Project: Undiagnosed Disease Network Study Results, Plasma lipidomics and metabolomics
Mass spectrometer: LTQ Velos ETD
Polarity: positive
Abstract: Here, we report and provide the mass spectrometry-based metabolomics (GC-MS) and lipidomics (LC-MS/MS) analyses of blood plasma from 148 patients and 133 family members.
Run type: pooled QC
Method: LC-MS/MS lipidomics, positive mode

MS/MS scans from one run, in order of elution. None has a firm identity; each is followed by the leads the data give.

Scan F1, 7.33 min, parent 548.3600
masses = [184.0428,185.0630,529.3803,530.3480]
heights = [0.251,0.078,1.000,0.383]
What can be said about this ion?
Composition C28H53NO7P+; not identified further. What was isolated is the M+2 isotope of that ion.

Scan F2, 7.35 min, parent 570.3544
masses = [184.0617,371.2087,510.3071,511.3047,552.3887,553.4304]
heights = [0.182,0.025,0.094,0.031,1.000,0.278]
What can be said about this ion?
Composition C30H53NO7P+; not identified further. This scan alone may not settle the call. Some main peaks are unassigned, so the spectrum may be mixed.

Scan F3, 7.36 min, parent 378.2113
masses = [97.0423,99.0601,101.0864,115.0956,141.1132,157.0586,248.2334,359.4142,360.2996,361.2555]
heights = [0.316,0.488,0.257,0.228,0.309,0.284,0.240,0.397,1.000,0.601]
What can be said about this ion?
Small ions: 141.1132 C6H13N4+.

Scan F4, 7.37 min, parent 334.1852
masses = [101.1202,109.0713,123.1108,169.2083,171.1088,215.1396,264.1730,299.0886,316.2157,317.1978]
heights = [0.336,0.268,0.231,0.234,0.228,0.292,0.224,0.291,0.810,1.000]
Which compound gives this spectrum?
Composition C15H28NO7+; not identified further. This scan alone may not settle the call. Some main peaks are unassigned, so the spectrum may be mixed.

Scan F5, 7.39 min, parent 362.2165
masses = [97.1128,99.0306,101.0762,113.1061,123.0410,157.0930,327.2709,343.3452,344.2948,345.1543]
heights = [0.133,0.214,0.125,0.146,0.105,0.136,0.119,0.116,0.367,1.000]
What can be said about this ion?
Composition C17H32NO7+; not identified further. This scan alone may not settle the call. Some main peaks are unassigned, so the spectrum may be mixed.

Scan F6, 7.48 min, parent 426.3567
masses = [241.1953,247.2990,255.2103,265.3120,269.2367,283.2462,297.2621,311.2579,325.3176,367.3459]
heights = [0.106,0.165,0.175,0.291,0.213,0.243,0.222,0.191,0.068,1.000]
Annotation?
Ion formula probably C25H48NO4+. This scan alone may not settle the call.

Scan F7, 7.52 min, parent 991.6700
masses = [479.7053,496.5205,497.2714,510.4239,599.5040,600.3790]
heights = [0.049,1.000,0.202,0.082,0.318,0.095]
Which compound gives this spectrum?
Composition C48H101N2O14P2+; not identified further. This scan alone may not settle the call. (p = 0.95).
Fragment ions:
600.3790: C28H60NO8P2+

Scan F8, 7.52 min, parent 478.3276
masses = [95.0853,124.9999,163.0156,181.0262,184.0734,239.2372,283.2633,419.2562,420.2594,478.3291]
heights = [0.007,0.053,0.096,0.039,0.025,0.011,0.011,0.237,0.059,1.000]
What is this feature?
Probably LPC O-16:2, C24H48NO6P, as [M+H]+. (p = 0.74).
Fragment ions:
478.3291: C24H49NO6P+ precursor
419.2562: C21H40O6P+ loss of C3H9N
283.2633: C18H35O2+
239.2372: C16H31O+
184.0734: C5H15NO4P+
181.0262: C5H10O5P+
163.0156: C5H8O4P+
124.9999: C2H6O4P+

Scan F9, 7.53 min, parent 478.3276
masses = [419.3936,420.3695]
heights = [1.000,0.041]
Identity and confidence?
Composition C24H49NO6P+; not identified further. This scan alone may not settle the call.

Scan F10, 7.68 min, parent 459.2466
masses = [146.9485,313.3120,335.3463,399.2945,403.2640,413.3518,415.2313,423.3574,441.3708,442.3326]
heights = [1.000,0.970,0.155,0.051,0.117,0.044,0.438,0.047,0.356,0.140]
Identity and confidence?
Ion formula probably C21H41NaO7P+. This scan alone may not settle the call.

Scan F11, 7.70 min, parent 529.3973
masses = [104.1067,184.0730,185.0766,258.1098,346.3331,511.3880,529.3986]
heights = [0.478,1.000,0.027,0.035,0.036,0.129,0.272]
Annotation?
Ranked ion formulas (unconfirmed): C25H58N2O7P+ (96% of fragment height). Losses from the precursor: H2O to 511.3880. Small ions: 104.1067 C5H14NO+. Commonly read as 104.1067 (choline), though other structures fit.

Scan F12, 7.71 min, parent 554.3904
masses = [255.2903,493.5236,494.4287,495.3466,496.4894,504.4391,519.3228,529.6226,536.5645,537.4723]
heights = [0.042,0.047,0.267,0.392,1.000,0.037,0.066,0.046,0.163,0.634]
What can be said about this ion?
Ion formula probably C26H57N3O7P+. This scan alone may not settle the call.

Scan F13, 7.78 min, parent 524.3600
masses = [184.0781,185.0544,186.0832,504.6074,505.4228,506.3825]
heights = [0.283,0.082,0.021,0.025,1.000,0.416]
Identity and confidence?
Ion formula probably C26H53NO7P+. What was isolated is the M+2 isotope of that ion.

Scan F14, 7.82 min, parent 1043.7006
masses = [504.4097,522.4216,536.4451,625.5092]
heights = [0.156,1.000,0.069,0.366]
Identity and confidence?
Composition C52H105N2O14P2+; not identified further. This scan alone may not settle the call. Some main peaks are unassigned, so the spectrum may be mixed.

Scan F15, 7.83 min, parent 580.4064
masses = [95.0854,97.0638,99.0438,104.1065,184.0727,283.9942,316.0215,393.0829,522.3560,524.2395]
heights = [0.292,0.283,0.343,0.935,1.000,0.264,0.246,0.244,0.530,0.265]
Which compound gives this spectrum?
Ion formula probably C28H59N3O7P+. This scan alone may not settle the call. (p = 0.72).
Fragment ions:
522.3560: C26H53NO7P+ loss of C2H6N2
184.0727: C5H15NO4P+
104.1065: C5H14NO+
99.0438: C5H7O2+
97.0638: C6H9O+
95.0854: C7H11+

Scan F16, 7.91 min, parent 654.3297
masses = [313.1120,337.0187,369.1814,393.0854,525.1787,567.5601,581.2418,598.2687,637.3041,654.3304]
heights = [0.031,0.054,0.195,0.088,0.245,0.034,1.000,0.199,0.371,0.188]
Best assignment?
Ion formula probably C33H54NO8P2+. (p = 0.58).
Possible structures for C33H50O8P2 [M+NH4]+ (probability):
CC(C)(C)c1ccc(OP2(=O)OCC3(CO2)COP(=O)(Oc2ccc(C(C)(C)C)cc2C(C)(C)C)OC3)c(C(C)(C)C)c1 33%
something else 67%
Fragment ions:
654.3304: C33H54NO8P2+ precursor
637.3041: C33H51O8P2+ loss of NH3
598.2687: C29H46NO8P2+ loss of C4H8
581.2418: C29H43O8P2+ loss of C4H11N
525.1787: C25H35O8P2+
393.0854: C15H23O8P2+
369.1814: C19H30O5P+

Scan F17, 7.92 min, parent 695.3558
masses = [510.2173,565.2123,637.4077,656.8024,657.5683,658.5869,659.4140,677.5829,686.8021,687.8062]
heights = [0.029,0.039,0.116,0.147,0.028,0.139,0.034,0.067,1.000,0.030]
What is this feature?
Ion formula probably C35H57N2O8P2+. This ion alone may not settle the call. Some main peaks are unassigned, so the spectrum may be mixed.

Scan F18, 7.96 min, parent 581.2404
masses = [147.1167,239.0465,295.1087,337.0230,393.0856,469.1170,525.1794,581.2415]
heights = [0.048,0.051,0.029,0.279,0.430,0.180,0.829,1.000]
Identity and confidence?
Ranked ion formulas (unconfirmed): C23H42NaO15+ (97% of fragment height). Losses from the precursor: C4H8 to 525.1794. Small ions: 147.1167 C11H15+.

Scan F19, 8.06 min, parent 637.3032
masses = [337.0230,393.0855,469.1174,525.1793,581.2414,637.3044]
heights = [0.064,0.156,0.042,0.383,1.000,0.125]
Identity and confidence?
Ion formula probably C33H51O8P2+. This ion alone may not settle the call. (p = 0.72).
Fragment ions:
637.3044: C33H51O8P2+ precursor
581.2414: C29H43O8P2+ loss of C4H8
525.1793: C25H35O8P2+
469.1174: C21H27O8P2+
393.0855: C15H23O8P2+
337.0230: C11H15O8P2+

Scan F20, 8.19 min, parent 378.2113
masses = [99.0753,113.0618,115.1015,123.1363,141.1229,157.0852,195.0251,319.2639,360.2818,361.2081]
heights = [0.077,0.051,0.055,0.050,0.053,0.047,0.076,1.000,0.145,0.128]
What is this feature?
Ion formula probably C17H32NO8+. This scan alone may not settle the call. Some main peaks are unassigned, so the spectrum may be mixed.

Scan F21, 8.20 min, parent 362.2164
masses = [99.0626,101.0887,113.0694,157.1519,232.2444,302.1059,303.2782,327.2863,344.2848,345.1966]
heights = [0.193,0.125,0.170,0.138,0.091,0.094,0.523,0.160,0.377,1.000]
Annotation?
Composition C17H32NO7+; not identified further. This scan alone may not settle the call. Some main peaks are unassigned, so the spectrum may be mixed.

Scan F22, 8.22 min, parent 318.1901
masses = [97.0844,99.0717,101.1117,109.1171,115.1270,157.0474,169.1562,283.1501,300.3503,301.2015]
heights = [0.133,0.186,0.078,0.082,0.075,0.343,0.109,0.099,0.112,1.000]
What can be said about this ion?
Composition C15H28NO6+; not identified further. This scan alone may not settle the call. Some main peaks are unassigned, so the spectrum may be mixed.

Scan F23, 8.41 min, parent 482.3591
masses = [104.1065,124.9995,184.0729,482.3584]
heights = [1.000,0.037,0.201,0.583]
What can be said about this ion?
Probably LPC O-16:0, C24H52NO6P, as [M+H]+. (p = 0.84).
Fragment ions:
482.3584: C24H53NO6P+ precursor
184.0729: C5H15NO4P+
104.1065: C5H14NO+

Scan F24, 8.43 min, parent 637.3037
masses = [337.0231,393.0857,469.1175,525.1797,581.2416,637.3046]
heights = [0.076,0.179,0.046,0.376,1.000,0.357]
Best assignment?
Tentatively CC(C)(C)c1ccc(OP2(=O)OCC3(CO2)COP(=O)(Oc2ccc(C(C)(C)C)cc2C(C)(C)C)OC3)c(C(C)(C)C)c1 (C33H50O8P2, [M+H]+). This scan alone may not settle the call. (p = 0.58).
Possible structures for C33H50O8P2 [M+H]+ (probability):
CC(C)(C)c1ccc(OP2(=O)OCC3(CO2)COP(=O)(Oc2ccc(C(C)(C)C)cc2C(C)(C)C)OC3)c(C(C)(C)C)c1 58%
something else 42%
Fragment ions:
637.3046: C33H51O8P2+ precursor
581.2416: C29H43O8P2+ loss of C4H8
525.1797: C25H35O8P2+
469.1175: C21H27O8P2+
393.0857: C15H23O8P2+
337.0231: C11H15O8P2+

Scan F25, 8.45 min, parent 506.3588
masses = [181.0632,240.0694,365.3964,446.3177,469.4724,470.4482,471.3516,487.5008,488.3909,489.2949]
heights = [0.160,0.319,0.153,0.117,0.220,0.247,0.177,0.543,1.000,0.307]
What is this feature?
Ion formula probably C26H53NO6P+.

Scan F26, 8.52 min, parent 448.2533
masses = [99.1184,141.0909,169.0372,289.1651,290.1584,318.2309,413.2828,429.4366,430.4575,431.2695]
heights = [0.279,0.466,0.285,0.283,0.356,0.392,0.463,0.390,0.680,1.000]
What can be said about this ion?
Small ions: 141.0909 C8H13O2+.

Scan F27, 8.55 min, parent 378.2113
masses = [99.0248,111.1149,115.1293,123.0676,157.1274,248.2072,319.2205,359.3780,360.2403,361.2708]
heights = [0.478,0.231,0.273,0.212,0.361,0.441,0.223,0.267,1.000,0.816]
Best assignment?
Unassigned.

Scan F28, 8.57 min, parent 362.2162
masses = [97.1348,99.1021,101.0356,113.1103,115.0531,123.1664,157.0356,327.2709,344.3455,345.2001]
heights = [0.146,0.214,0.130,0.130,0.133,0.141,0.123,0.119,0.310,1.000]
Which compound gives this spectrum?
Composition C17H32NO7+; not identified further. This scan alone may not settle the call.

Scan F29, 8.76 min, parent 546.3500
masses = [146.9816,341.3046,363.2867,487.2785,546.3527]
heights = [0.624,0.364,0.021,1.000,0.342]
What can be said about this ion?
Probably LPC 18:0, C26H54NO7P, as [M+Na]+. (p = 0.74).
Fragment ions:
546.3527: C26H54NNaO7P+ precursor
487.2785: C23H45NaO7P+ loss of C3H9N
341.3046: C21H41O3+
146.9816: C2H5NaO4P+

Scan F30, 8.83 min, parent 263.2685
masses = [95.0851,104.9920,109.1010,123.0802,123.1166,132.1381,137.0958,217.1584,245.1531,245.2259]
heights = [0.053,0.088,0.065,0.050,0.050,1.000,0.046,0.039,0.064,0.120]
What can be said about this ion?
Ion formula probably C14H35N2O2+. (p = 0.74).
Fragment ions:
132.1381: C7H18NO+
123.1166: C9H15+
109.1010: C8H13+
95.0851: C7H11+
